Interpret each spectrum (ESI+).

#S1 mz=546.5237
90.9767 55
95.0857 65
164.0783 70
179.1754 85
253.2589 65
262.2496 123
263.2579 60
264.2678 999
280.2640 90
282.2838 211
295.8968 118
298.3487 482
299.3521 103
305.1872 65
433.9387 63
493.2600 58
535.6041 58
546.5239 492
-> Composition C36H68NO2+; not identified further. tR 9.8 min.

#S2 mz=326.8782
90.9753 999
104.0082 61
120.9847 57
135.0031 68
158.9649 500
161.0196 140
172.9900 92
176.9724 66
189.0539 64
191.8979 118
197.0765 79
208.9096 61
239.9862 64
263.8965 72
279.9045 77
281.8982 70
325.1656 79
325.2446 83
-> Probably not a sample metabolite as such: salt cluster ion, C2H4O4Cl2F3Na3K+. A better scan would help confirm this. (p = 0.93). tR 9.8 min.

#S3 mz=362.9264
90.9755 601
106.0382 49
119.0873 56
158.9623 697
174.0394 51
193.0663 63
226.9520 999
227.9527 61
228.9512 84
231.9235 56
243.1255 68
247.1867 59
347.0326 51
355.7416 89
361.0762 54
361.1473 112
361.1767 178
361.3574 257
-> Likely inorganic or metal-containing ion. (p = 0.80). tR 9.9 min.

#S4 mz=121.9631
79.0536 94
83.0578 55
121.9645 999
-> Likely inorganic or metal-containing ion. A better scan would help confirm this. (p = 0.65). tR 9.9 min.

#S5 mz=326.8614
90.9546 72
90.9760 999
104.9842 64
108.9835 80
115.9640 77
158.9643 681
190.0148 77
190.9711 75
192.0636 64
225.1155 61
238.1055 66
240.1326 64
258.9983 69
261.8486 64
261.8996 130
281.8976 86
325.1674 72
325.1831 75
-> Likely inorganic or metal-containing ion. (p = 0.65). tR 9.9 min.

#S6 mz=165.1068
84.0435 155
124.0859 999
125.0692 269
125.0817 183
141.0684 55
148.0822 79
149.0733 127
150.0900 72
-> Unassigned. tR 10.0 min.

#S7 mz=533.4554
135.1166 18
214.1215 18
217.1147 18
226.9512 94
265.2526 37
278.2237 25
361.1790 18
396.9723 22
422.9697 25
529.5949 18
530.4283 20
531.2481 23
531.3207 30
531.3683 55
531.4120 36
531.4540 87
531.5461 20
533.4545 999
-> Tentative composition C32H62NaO4+. This ion alone may not settle the call. tR 10.0 min.

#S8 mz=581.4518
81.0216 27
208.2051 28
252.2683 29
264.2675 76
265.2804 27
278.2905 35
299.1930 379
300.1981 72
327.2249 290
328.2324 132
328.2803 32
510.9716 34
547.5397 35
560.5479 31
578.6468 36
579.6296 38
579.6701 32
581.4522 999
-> Tentative composition C36H62NaO4+. A better scan would help confirm this. tR 10.0 min.

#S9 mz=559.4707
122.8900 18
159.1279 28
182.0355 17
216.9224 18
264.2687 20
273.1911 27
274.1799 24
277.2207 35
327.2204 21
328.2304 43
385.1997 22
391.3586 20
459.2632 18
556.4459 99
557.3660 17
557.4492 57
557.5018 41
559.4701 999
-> Tentative composition C36H63O4+. A better scan would help confirm this. tR 10.0 min.

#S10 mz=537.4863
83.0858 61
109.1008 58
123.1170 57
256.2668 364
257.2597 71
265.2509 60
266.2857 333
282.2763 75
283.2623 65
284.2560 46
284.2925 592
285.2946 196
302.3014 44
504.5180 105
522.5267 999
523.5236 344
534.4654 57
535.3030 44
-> Tentative composition C34H65O4+. A better scan would help confirm this. Much of the strong signal is not assigned to this ion. tR 10.0 min.

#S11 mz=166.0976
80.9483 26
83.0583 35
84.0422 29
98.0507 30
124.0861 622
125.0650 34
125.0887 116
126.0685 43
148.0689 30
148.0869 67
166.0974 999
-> C8H12N3O+; most likely C8H11N3O as [M+H]+. No structure assigned. A better scan would help confirm this. (p = 0.93). tR 10.0 min.
Assigned peaks: 124.0861: C6H10N3+ (C2H2O lost); 148.0869: C8H10N3+ (H2O lost); 166.0974: precursor
Chance of each structure for C8H11N3O [M+H]+: N-(2,5-dimethylpyrimidin-4-yl)acetamide, CC(=O)Nc1nc(C)ncc1C (in silico), p=0.07; CC(=O)Nc1cnc(C)nc1C (in silico), p=0.06; 1-(4,6-dimethyl-1,3,5-triazin-2-yl)propan-2-one, CC(=O)Cc1nc(C)nc(C)n1, p=0.03; something else, p=0.84

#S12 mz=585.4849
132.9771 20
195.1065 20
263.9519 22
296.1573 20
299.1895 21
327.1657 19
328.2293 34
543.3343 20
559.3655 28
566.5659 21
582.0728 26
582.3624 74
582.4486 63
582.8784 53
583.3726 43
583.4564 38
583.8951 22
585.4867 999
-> Composition C36H66NaO4+; not identified further. A better scan would help confirm this. tR 10.0 min.

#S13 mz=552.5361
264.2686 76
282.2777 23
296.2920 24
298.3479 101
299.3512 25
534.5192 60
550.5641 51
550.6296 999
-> Tentative composition C35H70NO3+. Much of the strong signal is not assigned to this ion. tR 10.1 min.

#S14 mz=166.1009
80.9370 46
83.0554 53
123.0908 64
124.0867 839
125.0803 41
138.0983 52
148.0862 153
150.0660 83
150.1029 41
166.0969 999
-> Not annotated. tR 10.2 min.

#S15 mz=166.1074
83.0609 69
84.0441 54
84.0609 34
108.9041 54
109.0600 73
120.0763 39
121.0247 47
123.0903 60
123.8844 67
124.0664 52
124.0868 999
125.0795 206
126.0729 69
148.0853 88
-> By mass alone: 83.0609 C4H7N2+. tR 10.3 min.

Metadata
Organism or sample type: Homo sapiens
Acquired on: impact
Clinical group: healthy
Material: feces
Extract: ethanol-water (9:1)
Method: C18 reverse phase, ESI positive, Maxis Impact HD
Time: day 0
Project: Malawi Legume Study
Keywords: Stool, metabolomics
Accession: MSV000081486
